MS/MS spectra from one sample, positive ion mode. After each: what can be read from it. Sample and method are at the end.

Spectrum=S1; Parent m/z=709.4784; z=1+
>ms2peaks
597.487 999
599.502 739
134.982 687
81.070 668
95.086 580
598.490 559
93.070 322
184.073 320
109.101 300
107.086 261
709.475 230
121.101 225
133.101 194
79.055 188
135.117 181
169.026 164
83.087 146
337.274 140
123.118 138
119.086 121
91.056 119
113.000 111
Fragments with one fitting formula: 135.117 C10H15+, 133.101 C10H13+, 121.101 C9H13+, 119.086 C9H11+, 109.101 C8H13+, 107.086 C8H11+, 95.086 C7H11+, 93.070 C7H9+, 81.070 C6H9+, 79.055 C6H7+. Elutes at 7.8 min.

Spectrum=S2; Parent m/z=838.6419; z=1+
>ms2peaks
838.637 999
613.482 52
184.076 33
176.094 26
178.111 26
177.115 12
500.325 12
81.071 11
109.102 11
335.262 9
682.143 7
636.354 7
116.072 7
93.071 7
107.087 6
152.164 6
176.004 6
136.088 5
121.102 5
Fragments with one fitting formula: 116.072 C5H10NO2+, 93.071 C7H9+. Elutes at 5.9 min.

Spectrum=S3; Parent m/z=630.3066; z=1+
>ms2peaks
465.242 999
466.254 307 C35H32N+ loss of C3H8N4O4
312.168 248 C13H22N5O4+
81.071 242
305.216 238
483.261 235
231.046 119
396.175 107 C30H22N+
331.085 104
145.062 93 C5H9N2O3+
125.097 85
145.102 80 C11H13+
268.091 78
273.188 75
119.087 71
555.286 65
476.877 60
414.187 59 C30H24NO+
145.051 58 C7H5N4+
532.189 58
423.826 56
362.219 55 C18H28N5O3+
Best ion formula, uncertain: C38H40N5O4+. Another ion of the same compound would help confirm this. (p = 0.60). Elutes at 3.9 min.

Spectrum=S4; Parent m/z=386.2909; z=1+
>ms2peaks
105.070 999 C8H9+
123.119 253
137.061 121 C8H9O2+
137.098 99
121.066 99 C8H9O+
340.195 89
81.071 88 C6H9+
291.198 80
163.041 76
147.045 72 C9H7O2+
198.855 72
370.115 63
123.082 60
143.095 54
[M+NH4]+ of C21H36O5; a weak lead is Carboprost, CCCCCC(C)(O)C=CC1C(O)CC(O)C1CC=CCCCC(=O)O or something close to it. A better scan would help confirm this. (p = 0.55). Elutes at 4.5 min.
Ranked candidates for C21H36O5 [M+NH4]+: Carboprost, CCCCCC(C)(O)C=CC1C(O)CC(O)C1CC=CCCCC(=O)O: 0.31; not listed: 0.69

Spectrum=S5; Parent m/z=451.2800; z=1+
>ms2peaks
339.289 999 C21H39O3+ loss of CH5O4P
169.026 415 C4H10O5P+
340.293 310
113.000 236 CH6O4P+
95.086 160 C7H11+
83.086 152 C6H11+
121.102 123 C9H13+
97.102 113 C7H13+
81.071 113 C6H9+
135.117 90 C10H15+
109.102 89 C8H13+
155.070 65 C8H11O3+
107.087 59
93.071 56 C7H9+
111.117 47 C8H15+
339.251 47
434.209 43
123.117 43 C9H15+
149.134 41
265.256 41
433.213 36
341.301 35
[M+H]+ of C22H43O7P; a weak lead is CCCCCCCCC=CCCCCCCCC(=O)OCC(O)COP(=O)(O)OC or something close to it. Likely class: Glycerophospholipids. (p = 0.63). Elutes at 5.6 min.
Ranked candidates for C22H43O7P [M+H]+: CCCCCCCCC=CCCCCCCCC(=O)OCC(O)COP(=O)(O)OC: 0.63; CCCCCCCCC=CCCCCCCCC(=O)OC(CO)COP(=O)(O)OC: 0.08; not listed: 0.29

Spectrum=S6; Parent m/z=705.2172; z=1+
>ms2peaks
331.081 999 C17H15O7+
328.129 326
327.122 288 C19H19O5+
310.119 229 C19H18O4+•
332.086 184
151.040 65 C8H7O3+
278.095 46
331.044 39
137.061 38
329.139 35
311.128 34
309.115 32
177.056 31
315.054 30
Best ion formula, uncertain: C37H37O14+. (p = 0.51). Elutes at 4.0 min.

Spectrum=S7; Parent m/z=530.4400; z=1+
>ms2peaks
257.174 999 C14H25O4+
313.274 990 C19H37O3+
95.087 550
81.071 464 C6H9+
495.406 463 C30H55O5+ loss of H2O + NH3
314.283 274
375.215 201
258.182 198
147.119 196
85.066 184
107.087 164
109.102 164
143.017 163
83.086 135 C6H11+
123.118 106 C9H15+
97.102 97 C7H13+
496.413 79
121.103 77
431.279 71
165.129 71
261.226 70
487.343 61
Best ion formula, uncertain: C30H60NO6+. Elutes at 6.2 min.

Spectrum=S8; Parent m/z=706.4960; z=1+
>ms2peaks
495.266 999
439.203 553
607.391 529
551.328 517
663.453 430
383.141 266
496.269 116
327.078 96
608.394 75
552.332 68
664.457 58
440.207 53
Candidate ion formulas, none certain: C44H69NO4P+ (77% of fragment height). Elutes at 6.0 min.

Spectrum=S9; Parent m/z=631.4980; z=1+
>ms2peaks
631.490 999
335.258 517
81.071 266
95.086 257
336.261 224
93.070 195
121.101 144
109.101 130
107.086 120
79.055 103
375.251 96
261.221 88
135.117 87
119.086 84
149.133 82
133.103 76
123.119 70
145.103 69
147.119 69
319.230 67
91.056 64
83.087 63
Fragments with one fitting formula: 149.133 C11H17+, 135.117 C10H15+, 121.101 C9H13+, 119.086 C9H11+, 109.101 C8H13+, 107.086 C8H11+, 95.086 C7H11+, 93.070 C7H9+, 81.071 C6H9+, 79.055 C6H7+. Elutes at 6.7 min.

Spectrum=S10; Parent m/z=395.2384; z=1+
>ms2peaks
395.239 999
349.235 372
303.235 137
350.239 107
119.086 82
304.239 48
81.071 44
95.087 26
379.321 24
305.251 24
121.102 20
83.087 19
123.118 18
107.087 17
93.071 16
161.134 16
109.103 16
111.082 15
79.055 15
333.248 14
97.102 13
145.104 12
Neutral losses: CH2O2 to 349.235. Fragments with one fitting formula: 119.086 C9H11+. Elutes at 5.4 min.

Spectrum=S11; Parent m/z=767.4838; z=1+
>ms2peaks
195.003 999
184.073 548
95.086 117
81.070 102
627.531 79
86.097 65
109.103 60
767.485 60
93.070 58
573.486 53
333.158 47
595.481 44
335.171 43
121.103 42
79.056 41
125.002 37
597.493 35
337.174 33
Fragments with one fitting formula: 95.086 C7H11+, 93.070 C7H9+, 86.097 C5H12N+, 81.070 C6H9+. Elutes at 7.8 min.

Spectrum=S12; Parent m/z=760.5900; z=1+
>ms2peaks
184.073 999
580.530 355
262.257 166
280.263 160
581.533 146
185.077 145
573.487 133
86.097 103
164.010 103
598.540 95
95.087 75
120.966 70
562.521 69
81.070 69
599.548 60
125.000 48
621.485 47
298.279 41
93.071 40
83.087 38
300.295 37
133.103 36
Neutral losses: C6H12O6 to 580.530. Fragments with one fitting formula: 86.097 C5H12N+, 81.070 C6H9+. Elutes at 6.6 min.

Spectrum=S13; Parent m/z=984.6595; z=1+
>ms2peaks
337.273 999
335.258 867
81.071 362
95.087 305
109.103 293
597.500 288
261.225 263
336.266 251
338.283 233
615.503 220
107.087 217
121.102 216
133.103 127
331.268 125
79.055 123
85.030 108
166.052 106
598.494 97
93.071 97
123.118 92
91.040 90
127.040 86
Fragments with one fitting formula: 121.102 C9H13+. Elutes at 6.2 min.

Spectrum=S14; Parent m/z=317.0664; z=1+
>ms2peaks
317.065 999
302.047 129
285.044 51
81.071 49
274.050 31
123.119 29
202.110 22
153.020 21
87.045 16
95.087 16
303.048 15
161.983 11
Best ion formula, uncertain: C16H13O7+. A better scan would help confirm this. Elutes at 3.8 min.

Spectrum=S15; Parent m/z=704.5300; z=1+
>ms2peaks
575.503 999 C37H67O4+ loss of CH7NO6
576.507 569
95.086 309 C7H11+
81.071 294 C6H9+
109.101 187 C8H13+
169.028 152
574.492 145
83.086 117 C6H11+
495.276 89
85.103 84
577.524 83
184.076 78 C12H10NO+
97.103 77
121.103 71
607.403 71
123.119 70
439.211 68
93.071 68
135.118 66
107.087 37
119.087 36
137.134 33
Best ion formula, uncertain: C38H74NO10+. This spectrum alone may not be enough to confirm it. (p = 0.57). Elutes at 6.3 min.

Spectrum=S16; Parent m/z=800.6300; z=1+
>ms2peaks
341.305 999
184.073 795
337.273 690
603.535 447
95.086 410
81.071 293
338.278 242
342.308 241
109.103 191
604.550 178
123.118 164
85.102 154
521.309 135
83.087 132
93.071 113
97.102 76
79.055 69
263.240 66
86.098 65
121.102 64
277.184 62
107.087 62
Fragments with one fitting formula: 121.102 C9H13+, 95.086 C7H11+, 81.071 C6H9+. Elutes at 6.2 min.

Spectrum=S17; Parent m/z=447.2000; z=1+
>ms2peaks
133.065 999 C9H9O+
134.068 115
335.258 106
81.071 58 C6H9+
95.086 53 C7H11+
105.071 38
107.087 36
109.103 34
113.001 34
Best ion formula, uncertain: C24H31O8+. A better scan would help confirm this. (p = 0.52). Elutes at 4.6 min.

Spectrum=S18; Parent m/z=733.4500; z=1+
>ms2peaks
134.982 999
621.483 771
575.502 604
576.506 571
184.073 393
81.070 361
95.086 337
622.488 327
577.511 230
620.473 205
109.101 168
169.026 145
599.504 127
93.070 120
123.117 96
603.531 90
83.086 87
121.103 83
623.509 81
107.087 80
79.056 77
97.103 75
Fragments with one fitting formula: 123.117 C9H15+, 109.101 C8H13+, 95.086 C7H11+, 93.070 C7H9+, 83.086 C6H11+, 81.070 C6H9+. Elutes at 5.8 min.

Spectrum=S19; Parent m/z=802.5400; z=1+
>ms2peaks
146.982 999 C2H5NaO4P+
86.097 425 C5H12N+
619.470 361
621.485 215
184.073 207
620.472 171
743.461 171 C41H69NaO8P+ loss of C3H9N
802.534 145 C44H78NNaO8P+ (precursor)
81.071 125 C6H9+
95.086 105 C7H11+
745.478 100 C41H71NaO8P+ loss of C3H7N
744.464 95
93.070 65 C7H9+
597.492 64
121.103 47
109.103 43
79.056 42
465.249 36
598.501 34
107.087 31
135.118 31
Tentatively the lipid PC 36:5 (C44H78NO8P, [M+Na]+). Another ion of the same compound would help confirm this. (p = 0.61). Elutes at 5.4 min.

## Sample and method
Sample origin: Zea mays
MS platform: Q-Exactive
Method: Q-Exactive LC-MS/MS
Health: healthy
Project: 3D-Maize I
